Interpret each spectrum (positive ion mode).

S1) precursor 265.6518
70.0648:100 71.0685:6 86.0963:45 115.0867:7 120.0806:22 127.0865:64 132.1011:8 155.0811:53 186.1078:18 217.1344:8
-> No confident formula. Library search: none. It comes off at 5.3 min.

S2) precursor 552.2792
70.0647:28[C4H8N+] 183.1485:10 229.1548:8 230.1136:30 296.1368:19 326.2061:11 342.1421:24 439.1947:60 440.1994:13 552.2795:100[C27H39N5NaO6+ precursor]
-> Ion formula probably C27H39N5NaO6+. Estimated probability 0.56. It comes off at 5.4 min.

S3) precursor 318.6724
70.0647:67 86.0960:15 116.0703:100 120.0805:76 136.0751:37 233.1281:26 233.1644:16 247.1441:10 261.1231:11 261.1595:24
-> Low-mass fragments fit 116.0703 C5H10NO2+, 86.0960 C5H12N+, 70.0647 C4H8N+. No confident formula. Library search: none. It comes off at 5.4 min.

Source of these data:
Sample origin: Burkholderia
Mass spectrometer: impact
Strain: Burkholderia cenocepacia K56-2
Time: 24 h
Extract: solid-phase extraction
Medium: LB
Data set: Burkholderia trimethoprim LB
